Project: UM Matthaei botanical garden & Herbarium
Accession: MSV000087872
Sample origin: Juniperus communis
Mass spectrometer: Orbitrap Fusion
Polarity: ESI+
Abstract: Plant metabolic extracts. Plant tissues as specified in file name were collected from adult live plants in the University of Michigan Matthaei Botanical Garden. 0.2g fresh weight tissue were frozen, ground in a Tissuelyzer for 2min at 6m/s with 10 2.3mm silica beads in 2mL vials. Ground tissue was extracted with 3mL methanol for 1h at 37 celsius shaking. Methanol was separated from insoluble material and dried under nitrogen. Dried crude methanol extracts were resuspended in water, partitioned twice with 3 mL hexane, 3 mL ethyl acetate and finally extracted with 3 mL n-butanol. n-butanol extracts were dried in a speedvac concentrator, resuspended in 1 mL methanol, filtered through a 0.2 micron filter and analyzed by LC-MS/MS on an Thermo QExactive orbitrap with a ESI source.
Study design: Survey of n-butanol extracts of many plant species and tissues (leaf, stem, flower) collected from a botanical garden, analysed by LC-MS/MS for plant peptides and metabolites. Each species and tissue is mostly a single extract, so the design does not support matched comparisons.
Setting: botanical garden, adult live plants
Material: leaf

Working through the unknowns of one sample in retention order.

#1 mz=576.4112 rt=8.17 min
576.411[133] [precursor]
559.384[315] [C30H55O9+ (NH3 lost)]
447.259[198] [C22H39O9+ (C8H19N lost)]
321.243[105]
277.216[635] [C18H29O2+]
233.190[282] [C16H25O+]
221.138[72] [C10H21O5+]
209.117[128] [C12H17O3+]
191.107[53] [C12H15O2+]
177.112[354] [C8H17O4+]
165.091[284] [C10H13O2+]
147.081[98] [C10H11O+]
133.086[957] [C6H13O3+]
131.070[68] [C6H11O3+]
121.065[180] [C8H9O+]
89.060[999] [C4H9O2+]
87.045[139] [C4H7O2+]
57.071[391] [C4H9+]
[M+NH4]+ of C30H54O9; best candidate, uncertain: Anapoe-X-114, CC(C)(C)CC(C)(C)c1ccc(OCCOCCOCCOCCOCCOCCOCCOCCO)cc1.
Structure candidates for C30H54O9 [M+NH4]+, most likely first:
- Anapoe-X-114, CC(C)(C)CC(C)(C)c1ccc(OCCOCCOCCOCCOCCOCCOCCOCCO)cc1, p=0.54
- CCCCCCCCc1ccc(OCCOCCOCCOCCOCCOCCOCCOCCO)cc1, p=0.11
- none of these, p=0.35

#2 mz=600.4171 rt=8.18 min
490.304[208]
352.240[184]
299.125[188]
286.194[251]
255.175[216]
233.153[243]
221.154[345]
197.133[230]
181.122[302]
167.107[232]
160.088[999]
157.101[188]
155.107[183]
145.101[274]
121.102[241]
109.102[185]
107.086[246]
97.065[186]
Low-mass fragments fit 157.101 C12H13+, 155.107 C9H15O2+, 145.101 C11H13+, 121.102 C9H13+, 109.102 C8H13+, 107.086 C8H11+, 97.065 C6H9O+.

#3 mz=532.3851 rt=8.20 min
532.385[112] [precursor]
515.359[477] [C28H51O8+ (NH3 lost)]
403.233[479] [C20H35O8+ (*c1ccc(OCCOCCOCCOCCOCCOCCOCCO)cc1)]
321.242[140]
315.180[70] [C16H27O6+]
277.216[583] [C18H29O2+ (*CCOCCOc1ccc(C(C)(C)CC(C)(C)C)cc1)]
233.190[299] [C16H25O+ (*CCOc1ccc(C(C)(C)CC(C)(C)C)cc1)]
221.138[59]
209.117[209] [C12H17O3+]
191.107[58] [C12H15O2+]
177.112[339]
165.091[402] [C10H13O2+]
147.080[90] [C10H11O+]
133.086[999]
121.065[263] [C8H9O+]
89.060[994]
87.045[103] [C4H7O2+]
57.071[382] [C4H9+ (*C(C)(C)C)]
[M+NH4]+ of C28H50O8, probably CC(C)(C)CC(C)(C)c1ccc(OCCOCCOCCOCCOCCOCCOCCO)cc1. Class: Benzene and substituted derivatives.
Structure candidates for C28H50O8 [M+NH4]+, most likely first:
- CC(C)(C)CC(C)(C)c1ccc(OCCOCCOCCOCCOCCOCCOCCO)cc1, p=0.79
- none of these, p=0.21

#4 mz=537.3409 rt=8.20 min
537.340[999] [precursor]
481.331[38]
469.332[23]
413.269[328] [C26H37O4+ (C2H13NaO4 lost)]
411.290[173] [C27H39O3+ (CH11NaO5 lost)]
355.227[139]
345.206[90]
289.144[28] [C17H21O4+]
277.144[646] [C16H21O4+]
275.164[45] [C17H23O3+]
275.128[43] [C16H19O4+]
259.133[34] [C16H19O3+]
223.097[76] [C12H15O4+]
221.116[66] [C13H17O3+]
221.081[114] [C12H13O4+]
219.102[87] [C13H15O3+]
203.070[28] [C12H11O3+]
123.117[35] [C9H15+]
[M+Na]+ of C28H50O8, probably CC(C)(C)CC(C)(C)c1ccc(OCCOCCOCCOCCOCCOCCOCCO)cc1. Class: Benzene and substituted derivatives. This ion alone may not settle the call.

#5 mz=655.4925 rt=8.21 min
655.492[999] [precursor]
637.603[32]
619.588[9]
507.326[8]
373.235[9]
371.219[156] [C21H32NaO4+]
353.206[9]
343.189[8]
341.306[26] [C21H41O3+]
326.186[12]
317.210[16]
315.193[249] [C18H28NaO3+]
281.270[12]
280.264[10]
171.014[14]
83.086[8]
81.071[9]
60.045[22]
Tentative composition C39H68NaO6+.

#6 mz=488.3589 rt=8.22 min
471.332[589] [C26H47O7+ (NH3 lost)]
359.207[999] [C18H31O7+ (*c1ccc(OCCOCCOCCOCCOCCOCCO)cc1)]
321.243[94]
315.181[45] [C16H27O6+ (C10H23NO lost)]
277.216[557]
271.154[103] [C14H23O5+]
253.144[56] [C14H21O4+]
233.190[210] [C16H25O+ (*CCOc1ccc(C(C)(C)CC(C)(C)C)cc1)]
221.138[43]
209.118[227] [C12H17O3+]
177.112[321]
165.091[511] [C10H13O2+]
147.081[72] [C10H11O+]
133.086[842]
121.065[326] [C8H9O+]
89.060[937]
87.045[72] [C4H7O2+]
57.071[324] [C4H9+ (*C(C)(C)C)]
[M+NH4]+ of C26H46O7, probably CC(C)(C)CC(C)(C)c1ccc(OCCOCCOCCOCCOCCOCCO)cc1. Class: Benzene and substituted derivatives.
Structure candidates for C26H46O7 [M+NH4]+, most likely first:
- CC(C)(C)CC(C)(C)c1ccc(OCCOCCOCCOCCOCCOCCO)cc1, p=0.78
- none of these, p=0.22

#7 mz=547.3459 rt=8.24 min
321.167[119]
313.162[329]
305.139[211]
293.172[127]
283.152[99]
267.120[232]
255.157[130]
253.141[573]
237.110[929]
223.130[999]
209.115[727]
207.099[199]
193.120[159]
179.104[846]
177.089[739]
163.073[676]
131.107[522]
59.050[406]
Low-mass fragments fit 131.107 C7H15O2+, 59.050 C3H7O+.

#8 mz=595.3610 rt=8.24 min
595.355[378] [precursor]
577.354[34]
537.318[48] [C31H46NaO6+ (C3H6O lost)]
519.308[44] [C31H44NaO5+ (C3H8O2 lost)]
492.321[165] [C30H45NaO4+•]
469.260[34]
449.329[51] [C27H45O5+ (C7H7NaO2 lost)]
449.267[999] [C27H38NaO4+ (C7H14O3 lost)]
439.323[31]
421.271[758] [C26H38NaO3+ (C8H14O4 lost)]
411.213[36]
407.255[176] [C25H36NaO3+ (C9H16O4 lost)]
381.204[134] [C22H30NaO4+]
379.261[363] [C24H36NaO2+]
363.194[34]
351.231[30]
196.769[30]
153.052[169] [C6H10NaO3+]
Tentative composition C34H52NaO7+.

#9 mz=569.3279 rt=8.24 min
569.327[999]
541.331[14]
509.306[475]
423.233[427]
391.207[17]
Losses from the precursor: C2H4O2 to 509.306. Formula candidates: C25H49N2O12+ 0.28; C37H45O5+ 0.13.

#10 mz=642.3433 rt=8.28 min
475.248[120] [C30H35O5+ (C9H13NO2 lost)]
457.237[25]
419.222[40] [C27H31O4+]
325.180[115] [C21H25O3+]
323.164[21]
209.117[26]
191.107[999] [C12H15O2+ (*C(C)(C)c1ccc(OCC2CO2)cc1)]
189.091[36]
173.096[109] [C12H13O+]
161.096[74] [C11H13O+]
159.081[41] [C11H11O+]
147.081[59] [C10H11O+]
135.081[730] [C9H11O+]
133.065[102] [C9H9O+]
121.065[23]
107.050[37]
[M+NH4]+ of C39H44O7, probably CC(C)(c1ccc(OCC(O)COc2ccc(C(C)(C)c3ccc(OCC4CO4)cc3)cc2)cc1)c1ccc(OCC2CO2)cc1. Class: Benzene and substituted derivatives.
Structure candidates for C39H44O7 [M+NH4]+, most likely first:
- CC(C)(c1ccc(OCC(O)COc2ccc(C(C)(C)c3ccc(OCC4CO4)cc3)cc2)cc1)c1ccc(OCC2CO2)cc1, p=0.70
- none of these, p=0.30

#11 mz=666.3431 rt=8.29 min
666.343[917] [precursor]
643.585[44]
493.257[64] [C30H37O6+ (C11H11NO lost)]
457.238[91] [C30H33O4+]
391.305[89]
325.180[213] [C21H25O3+]
232.133[138] [C14H18NO2+]
209.117[164] [C12H17O3+]
191.107[476] [C12H15O2+]
173.096[322] [C12H13O+]
171.014[144]
161.096[96] [C11H13O+]
155.019[41] [C3H7O7+]
147.081[41] [C10H11O+]
135.081[999] [C9H11O+]
133.065[155] [C9H9O+]
98.060[62] [C5H8NO+]
56.050[84] [C3H6N+]
Tentative composition C41H48NO7+.

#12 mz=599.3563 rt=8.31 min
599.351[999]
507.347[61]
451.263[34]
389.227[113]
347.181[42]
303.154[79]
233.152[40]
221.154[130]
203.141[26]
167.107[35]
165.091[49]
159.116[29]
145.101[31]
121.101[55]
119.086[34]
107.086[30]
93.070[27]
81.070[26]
Low-mass fragments fit 167.107 C10H15O2+, 145.101 C11H13+, 121.101 C9H13+, 119.086 C9H11+, 107.086 C8H11+, 93.070 C7H9+, 81.070 C6H9+.

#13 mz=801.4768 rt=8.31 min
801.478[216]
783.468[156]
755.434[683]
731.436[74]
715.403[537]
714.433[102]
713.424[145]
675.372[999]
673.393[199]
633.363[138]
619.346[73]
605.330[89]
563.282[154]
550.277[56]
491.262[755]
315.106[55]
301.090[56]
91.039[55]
Losses from the precursor: H2O to 783.468, C2H6O to 755.434. Low-mass fragments fit 91.039 C3H7O3+.

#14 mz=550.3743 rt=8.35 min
309.206[112] [C18H29O4+]
265.180[999] [C16H25O3+]
253.143[42] [C14H21O4+]
235.133[25]
209.118[24]
191.107[32]
175.112[38]
173.096[105] [C12H13O+]
135.081[310] [C9H11O+]
131.107[64] [C7H15O2+]
75.045[24]
[M+NH4]+ of C31H48O7; best candidate, uncertain: CCCCOCCOCC(O)COc1ccc(C(C)(C)c2ccc(OCC(O)COCCCC)cc2)cc1. Class: Benzene and substituted derivatives.
Structure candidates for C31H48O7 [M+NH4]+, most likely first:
- CCCCOCCOCC(O)COc1ccc(C(C)(C)c2ccc(OCC(O)COCCCC)cc2)cc1, p=0.65
- CC(C)COCCOCC(O)COc1ccc(C(C)(C)c2ccc(OCC(O)COCC(C)C)cc2)cc1 (in silico), p=0.03
- none of these, p=0.32

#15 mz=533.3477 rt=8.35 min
309.206[102] [C18H29O4+ (*C(C)(C)c1ccc(OCC(O)COCCOCCCC)cc1)]
265.180[999] [C16H25O3+ (*C(C)(C)c1ccc(OCC(O)COCCCC)cc1)]
253.143[46] [C14H21O4+]
235.133[26]
209.117[31]
191.107[36]
175.112[49] [C12H15O+]
173.096[172] [C12H13O+]
135.081[644] [C9H11O+]
131.107[121] [C7H15O2+]
101.060[25]
75.045[62] [C3H7O2+]
[M+H]+ of C31H48O7, probably CCCCOCCOCC(O)COc1ccc(C(C)(C)c2ccc(OCC(O)COCCCC)cc2)cc1. Class: Benzene and substituted derivatives.
Structure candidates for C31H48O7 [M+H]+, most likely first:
- CCCCOCCOCC(O)COc1ccc(C(C)(C)c2ccc(OCC(O)COCCCC)cc2)cc1, p=0.74
- none of these, p=0.26

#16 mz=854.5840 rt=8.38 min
837.568[34]
335.258[43] [C21H35O3+]
291.232[347] [C19H31O2+]
273.222[48] [C19H29O+]
247.206[225] [C17H27O+]
221.138[36]
191.106[31]
177.112[245] [C8H17O4+]
175.097[75] [C8H15O4+]
165.091[63] [C10H13O2+]
147.081[60] [C10H11O+]
133.086[722] [C6H13O3+]
131.071[123] [C6H11O3+]
121.065[62] [C8H9O+]
89.060[999] [C4H9O2+]
87.045[282] [C4H7O2+]
85.102[165] [C6H13+]
71.086[260] [C5H11+]
Tentatively CCCCCCCCCc1ccc(OCCOCCOCCOCCOCCOCCOCCOCCOCCOCCOCCOCCOCCOCCO)cc1 or a related isomer (C43H80O15, [M+NH4]+). Class: Phenol ethers.
Structure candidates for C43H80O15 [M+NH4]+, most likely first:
- CCCCCCCCCc1ccc(OCCOCCOCCOCCOCCOCCOCCOCCOCCOCCOCCOCCOCCOCCO)cc1, p=0.33
- CCC(C)CCC(CC)c1ccc(OCCOCCOCCOCCOCCOCCOCCOCCOCCOCCOCCOCCOCCOCCO)cc1, p=0.06
- CCCCCCC(C)(C)c1ccc(OCCOCCOCCOCCOCCOCCOCCOCCOCCOCCOCCOCCOCCOCCO)cc1, p=0.04
- none of these, p=0.57

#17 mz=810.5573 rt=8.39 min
810.557[62] [precursor]
335.258[57] [C21H35O3+]
291.232[376] [C19H31O2+]
273.222[59] [C19H29O+]
247.206[254] [C17H27O+]
184.074[87]
177.112[260] [C8H17O4+]
175.097[91] [C8H15O4+]
165.091[62] [C10H13O2+]
147.080[71] [C10H11O+]
133.086[797] [C6H13O3+]
131.071[137] [C6H11O3+]
121.065[77] [C8H9O+]
89.060[999] [C4H9O2+]
87.045[288] [C4H7O2+]
85.102[194] [C6H13+]
71.086[277] [C5H11+]
57.071[107] [C4H9+]
Tentatively CCCCCCCCCc1ccc(OCCOCCOCCOCCOCCOCCOCCOCCOCCOCCOCCOCCOCCO)cc1 or a related isomer (C41H76O14, [M+NH4]+).
Structure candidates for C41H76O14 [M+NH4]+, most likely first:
- CCCCCCCCCc1ccc(OCCOCCOCCOCCOCCOCCOCCOCCOCCOCCOCCOCCOCCO)cc1, p=0.23
- CCCCCCC(C)(C)c1ccc(OCCOCCOCCOCCOCCOCCOCCOCCOCCOCCOCCOCCOCCO)cc1, p=0.05
- CCC(C)CCC(CC)c1ccc(OCCOCCOCCOCCOCCOCCOCCOCCOCCOCCOCCOCCOCCO)cc1, p=0.05
- CCCCCC(C)(CC)c1ccc(OCCOCCOCCOCCOCCOCCOCCOCCOCCOCCOCCOCCOCCO)cc1, p=0.03
- none of these, p=0.64

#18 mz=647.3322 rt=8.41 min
647.332[999] [precursor]
606.382[6]
591.270[58] [C29H45NaO9P+ (C4H8 lost)]
573.261[8] [C29H43NaO8P+ (C4H10O lost)]
517.197[30] [C25H35NaO8P+ (C8H18O lost)]
455.239[14]
437.229[40]
381.205[9]
295.187[24] [C15H28NaO4+]
274.118[6]
269.171[15] [C13H26NaO4+]
253.141[29] [C12H22NaO4+]
233.092[120] [C8H19NaO4P+]
223.130[63] [C11H20NaO3+]
207.099[22] [C10H16NaO3+]
193.120[41] [C10H18NaO2+]
177.089[107] [C9H14NaO2+]
177.029[14] [C4H11NaO4P+]
Tentative composition C33H53NaO9P+. This ion alone may not settle the call.

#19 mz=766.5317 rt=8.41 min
766.530[50] [precursor]
335.259[52] [C21H35O3+]
291.232[365] [C19H31O2+]
273.222[50] [C19H29O+]
247.206[234] [C17H27O+]
191.107[42] [C12H15O2+]
177.112[258] [C8H17O4+]
175.097[76] [C8H15O4+]
165.091[91] [C10H13O2+]
147.081[66] [C10H11O+]
133.086[765] [C6H13O3+]
131.071[112] [C6H11O3+]
121.065[66] [C8H9O+]
89.060[999] [C4H9O2+]
87.045[251] [C4H7O2+]
85.102[198] [C6H13+]
71.086[275] [C5H11+]
57.071[113] [C4H9+]
Tentatively CCCCCCCCCc1ccc(OCCOCCOCCOCCOCCOCCOCCOCCOCCOCCOCCOCCO)cc1 or a related isomer (C39H72O13, [M+NH4]+).
Structure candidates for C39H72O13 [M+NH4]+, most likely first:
- CCCCCCCCCc1ccc(OCCOCCOCCOCCOCCOCCOCCOCCOCCOCCOCCOCCO)cc1, p=0.33
- CCCCCCC(C)(C)c1ccc(OCCOCCOCCOCCOCCOCCOCCOCCOCCOCCOCCOCCO)cc1, p=0.04
- none of these, p=0.63

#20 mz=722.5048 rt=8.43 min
722.505[510] [precursor]
705.479[335] [C37H69O12+ (NH3 lost)]
478.283[422]
477.781[509]
477.279[201]
350.163[97]
349.661[213]
349.159[156]
335.258[147] [C21H35O3+]
317.180[92]
291.232[594] [C19H31O2+]
247.206[269] [C17H27O+]
177.112[378] [C8H17O4+]
175.097[100] [C8H15O4+]
165.091[120] [C10H13O2+]
147.081[83] [C10H11O+]
133.086[999] [C6H13O3+]
131.070[155] [C6H11O3+]
Tentatively CCCCCCCCCc1ccc(OCCOCCOCCOCCOCCOCCOCCOCCOCCOCCOCCO)cc1 or a related isomer (C37H68O12, [M+NH4]+). Class: Phenol ethers.
Structure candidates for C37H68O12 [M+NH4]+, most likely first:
- CCCCCCCCCc1ccc(OCCOCCOCCOCCOCCOCCOCCOCCOCCOCCOCCO)cc1, p=0.39
- CCCCCCC(C)(C)c1ccc(OCCOCCOCCOCCOCCOCCOCCOCCOCCOCCOCCO)cc1, p=0.05
- CCC(C)CCC(CC)c1ccc(OCCOCCOCCOCCOCCOCCOCCOCCOCCOCCOCCO)cc1, p=0.05
- CCCCCC(C)(CC)c1ccc(OCCOCCOCCOCCOCCOCCOCCOCCOCCOCCOCCO)cc1, p=0.04
- none of these, p=0.47

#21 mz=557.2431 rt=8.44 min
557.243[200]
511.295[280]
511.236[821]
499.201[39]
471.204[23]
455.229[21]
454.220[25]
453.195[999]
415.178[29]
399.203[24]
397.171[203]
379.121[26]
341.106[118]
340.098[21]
Formula candidates: C28H37N4O6S+ 0.12.

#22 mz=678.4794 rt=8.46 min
678.477[73] [precursor]
661.450[88] [C35H65O11+ (NH3 lost)]
335.258[81] [C21H35O3+]
291.232[508] [C19H31O2+]
273.221[46] [C19H29O+]
247.206[275] [C17H27O+]
209.117[62] [C12H17O3+]
177.112[293] [C8H17O4+]
165.091[123] [C10H13O2+]
147.081[84] [C10H11O+]
133.086[864] [C6H13O3+]
131.071[80] [C6H11O3+]
121.065[92] [C8H9O+]
89.060[999] [C4H9O2+]
87.045[189] [C4H7O2+]
85.102[182] [C6H13+]
71.086[283] [C5H11+]
57.071[94] [C4H9+]
Tentatively CCCCCCCCCc1ccc(OCCOCCOCCOCCOCCOCCOCCOCCOCCOCCO)cc1 or a related isomer (C35H64O11, [M+NH4]+). Class: Phenol ethers.
Structure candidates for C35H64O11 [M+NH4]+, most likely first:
- CCCCCCCCCc1ccc(OCCOCCOCCOCCOCCOCCOCCOCCOCCOCCO)cc1, p=0.18
- CCCCCCC(C)(C)c1ccc(OCCOCCOCCOCCOCCOCCOCCOCCOCCOCCO)cc1, p=0.14
- CC(C)CC(C)CC(C)c1ccc(OCCOCCOCCOCCOCCOCCOCCOCCOCCOCCO)cc1, p=0.06
- none of these, p=0.62

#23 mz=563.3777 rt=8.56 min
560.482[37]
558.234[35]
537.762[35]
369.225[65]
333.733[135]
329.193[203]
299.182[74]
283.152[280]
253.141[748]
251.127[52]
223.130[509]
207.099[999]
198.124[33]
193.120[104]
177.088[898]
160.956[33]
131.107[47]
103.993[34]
Not annotated.
